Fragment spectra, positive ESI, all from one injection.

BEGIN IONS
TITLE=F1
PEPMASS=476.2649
402.2296 100 C23H32NO5+ (C3H6O2 lost)
178.0499 46 C9H8NO3+
476.2640 37 precursor
403.2301 31
123.0422 13
400.2108 11 C23H30NO5+ (C3H8O2 lost)
179.0555 9
123.0808 9 C8H11O+
197.0811 8 C10H13O4+
139.0743 8 C8H11O2+
153.0881 8
255.1210 8 C13H19O5+
404.2379 7
189.1631 7 C14H21+
END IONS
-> Best ion formula, uncertain: C26H38NO7+. (p = 0.81). RT = 3.4 min

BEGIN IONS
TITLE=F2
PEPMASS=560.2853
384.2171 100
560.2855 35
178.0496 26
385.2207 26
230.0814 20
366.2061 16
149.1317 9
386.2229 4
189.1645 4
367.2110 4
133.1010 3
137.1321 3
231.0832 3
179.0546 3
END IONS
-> Small ions: 149.1317 C11H17+. Formula candidates: C30H42NO9+ (score 0.29, explains 92%). RT = 3.8 min

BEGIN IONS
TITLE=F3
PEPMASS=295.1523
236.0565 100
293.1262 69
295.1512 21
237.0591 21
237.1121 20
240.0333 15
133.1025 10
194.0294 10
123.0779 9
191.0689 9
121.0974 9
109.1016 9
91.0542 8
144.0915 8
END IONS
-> Small ions: 109.1016 C8H13+, 91.0542 C7H7+. RT = 3.1 min

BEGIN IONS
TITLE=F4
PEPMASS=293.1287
236.0562 100
293.1283 40 precursor
237.0585 15
123.0796 8 C8H11O+ (C8H7N2NaO lost)
123.0413 7
237.1074 6
175.1125 5 C12H15O+ (C4H3N2NaO lost)
236.0218 4
159.1199 4
121.0641 4
203.0921 4
170.0895 4
171.0680 4
202.1035 4
END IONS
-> [M+Na]+ of C16H18N2O2; best candidate, uncertain: Quinolactacin A, CCC(C)C1N=C(O)c2c1n(C)c1ccccc1c2=O. This scan alone may not settle the call. (p = 0.54). RT = 3.1 min.
Structure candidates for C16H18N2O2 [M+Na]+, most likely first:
  Quinolactacin A, CCC(C)C1N=C(O)c2c1n(C)c1ccccc1c2=O: 54%
  not listed: 46%

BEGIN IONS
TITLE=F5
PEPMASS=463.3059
251.1793 100 C19H23+
269.1919 78
171.1160 41 C13H15+
145.1018 39 C11H13+
386.2338 34
157.1017 33 C12H13+
195.1176 31 C15H15+
387.2402 30
417.2302 30
427.2863 30 C27H39O4+ (2 H2O lost)
175.1128 28
270.1953 26
252.1835 24
287.2043 24
END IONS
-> Best ion formula, uncertain: C27H43O6+. (p = 0.89). RT = 3.5 min

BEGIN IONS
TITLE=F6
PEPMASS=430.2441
216.1231 100 C10H18NO4+
159.0652 36 C7H11O4+
123.1167 18 C9H15+
115.0384 13 C5H7O3+
217.1261 11
430.2432 9 precursor
102.0914 6 C5H12NO+
242.1392 6 C12H20NO4+ (C9H16O4 lost)
99.0442 5 C5H7O2+
81.0705 3
176.0915 3
84.0802 3
160.0694 3
218.1293 2
END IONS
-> Likely COC(=O)CCC(=O)OCCN1C(C)(C)CC(OC(=O)CCC(=O)OC)CC1(C)C (C21H35NO8, [M+H]+). Likely class: Carboxylic acids and derivatives. (p = 0.78). RT = 3.0 min.
Structure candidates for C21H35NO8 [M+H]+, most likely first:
  COC(=O)CCC(=O)OCCN1C(C)(C)CC(OC(=O)CCC(=O)OC)CC1(C)C: 78%
  not listed: 22%

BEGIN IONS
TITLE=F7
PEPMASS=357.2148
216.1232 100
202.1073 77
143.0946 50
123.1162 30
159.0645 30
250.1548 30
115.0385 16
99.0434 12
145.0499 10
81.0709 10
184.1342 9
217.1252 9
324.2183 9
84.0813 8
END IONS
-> Reads as magnesium adduct ion (MgC17H34N2O2Cl+). (p = 0.51). RT = 2.9 min

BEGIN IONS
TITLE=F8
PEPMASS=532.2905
399.2174 100 C25H27N4O+ (C5H11NO3 lost)
381.2069 93
133.1011 52 C10H13+
195.0652 45
349.1806 37 C23H25O3+ (C7H13N5O lost)
193.0497 37
400.2201 28
187.1483 27 C14H19+
382.2098 27
532.2911 20 precursor
233.0815 15
207.1746 14 C14H23O+
189.1643 14 C14H21+
261.1123 13
END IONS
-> Best ion formula, uncertain: C30H38N5O4+. This ion alone may not settle the call. (p = 0.59). RT = 3.7 min

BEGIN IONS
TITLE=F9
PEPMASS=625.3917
622.0285 100
209.1287 91 C11H17N2O2+
322.2132 59
181.1335 52 C10H17N2O+
589.3699 45 C30H49N6O6+ (2 H2O lost)
310.1767 42
476.2859 38
393.2496 35
292.1660 29 C15H22N3O3+
607.3809 28 C30H51N6O7+ (H2O lost)
623.0308 25
378.2393 20 C20H32N3O4+
282.1812 19 C14H24N3O3+
494.2982 19
END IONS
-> C30H53N6O8+; most likely C30H52N6O8 as [M+H]+. No structure assigned. (p = 0.87). RT = 3.8 min

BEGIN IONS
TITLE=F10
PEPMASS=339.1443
191.0702 100 C11H11O3+ (C6H12O4 lost)
175.0757 29 C11H11O2+ (C6H12O5 lost)
163.0751 24 C10H11O2+ (C7H12O5 lost)
147.0808 24 C10H11O+ (C7H12O6 lost)
123.0792 22 C8H11O+
133.0655 21 C9H9O+
179.0721 20
117.0717 18
161.0605 18 C10H9O2+ (C7H14O5 lost)
109.0638 17 C7H9O+
144.0582 16
203.0709 16 C12H11O3+ (C5H12O4 lost)
115.0531 16 C9H7+
209.0771 15
END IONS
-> C17H23O7+; most likely C17H22O7 as [M+H]+. No structure assigned. (p = 0.75). RT = 3.5 min

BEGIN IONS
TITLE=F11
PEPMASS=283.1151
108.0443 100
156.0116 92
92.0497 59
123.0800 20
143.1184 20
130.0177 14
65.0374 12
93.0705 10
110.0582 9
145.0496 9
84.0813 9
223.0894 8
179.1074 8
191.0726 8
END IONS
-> Best ion formula, uncertain: C14H19O6+. This ion alone may not settle the call. Much of the strong signal is not assigned to this ion. RT = 2.8 min

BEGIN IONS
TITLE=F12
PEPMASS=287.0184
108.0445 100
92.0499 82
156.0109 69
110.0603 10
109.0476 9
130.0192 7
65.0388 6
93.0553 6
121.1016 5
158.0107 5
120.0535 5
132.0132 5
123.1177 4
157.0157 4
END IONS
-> Best ion formula, uncertain: C10H10ClN4O2S+. What was isolated is the M+2 isotope of that ion. (p = 0.52). RT = 2.9 min

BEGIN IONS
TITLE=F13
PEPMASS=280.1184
144.0571 100
159.0800 56 C11H11O+ (C3H7NO4 lost)
141.0691 51 C11H9+ (C3H9NO5 lost)
131.0481 51 C9H7O+ (C5H11NO4 lost)
145.0602 47
115.0544 46 C9H7+ (C5H11NO5 lost)
147.0435 44 C9H7O2+ (C5H11NO3 lost)
146.0605 40 C9H8NO+ (C5H10O4 lost)
133.0660 39
162.0663 28
174.0567 26
160.0779 25
202.0470 24
216.0648 22 C12H10NO3+ (C2H8O2 lost)
END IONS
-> C14H18NO5+; most likely C14H17NO5 as [M+H]+. No structure assigned. (p = 0.82). RT = 2.9 min.
Structure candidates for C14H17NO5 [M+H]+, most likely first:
  C=C1C(O)C2(C(=O)N1OC)C(=CCC)C=CC(=O)C2O: 25%
  CCC=C1C=CC(=O)C(O)C12C(=O)N(OC)C1(C)OC21: 11%
  not listed: 64%

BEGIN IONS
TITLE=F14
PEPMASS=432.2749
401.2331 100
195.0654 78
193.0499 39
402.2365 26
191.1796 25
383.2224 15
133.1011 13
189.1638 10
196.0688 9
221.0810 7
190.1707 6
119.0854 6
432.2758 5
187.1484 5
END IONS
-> Neutral losses: CH5N to 401.2331. Formula candidates: C25H38NO5+ (score 0.66, explains 87%). Assuming C25H38NO5+: fragments: 401.2331 C24H33O5+, 383.2224 C24H31O4+, 221.0810 C12H13O4+, 195.0654 C10H11O4+, 193.0499 C10H9O4+, 191.1796 C14H23+, 189.1638 C14H21+, 187.1484 C14H19+, 133.1011 C10H13+, 119.0854 C9H11+. RT = 3.9 min

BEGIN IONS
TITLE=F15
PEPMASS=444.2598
216.1230 100 C10H18NO4+
230.1384 95 C11H20NO4+
173.0810 24 C8H13O4+
123.1157 23 C9H15+
159.0662 22
444.2605 22 precursor
231.1454 18
120.0812 16 C8H10N+
129.0545 14 C6H9O3+
99.0438 13 C5H7O2+
102.0916 13 C5H12NO+
115.0396 11 C5H7O3+
217.1278 10
176.0916 10 C7H14NO4+
END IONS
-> Best ion formula, uncertain: C22H38NO8+. (p = 0.69). RT = 3.2 min.
Structure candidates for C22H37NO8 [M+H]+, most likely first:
  CCOC(=O)CCC(=O)OCCN1C(C)(C)CC(OC(=O)CCC(=O)OC)CC1(C)C (in silico): 12%
  not listed: 88%

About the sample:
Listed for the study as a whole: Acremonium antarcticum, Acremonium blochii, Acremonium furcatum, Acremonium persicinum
Instrument: impact HD
Preparation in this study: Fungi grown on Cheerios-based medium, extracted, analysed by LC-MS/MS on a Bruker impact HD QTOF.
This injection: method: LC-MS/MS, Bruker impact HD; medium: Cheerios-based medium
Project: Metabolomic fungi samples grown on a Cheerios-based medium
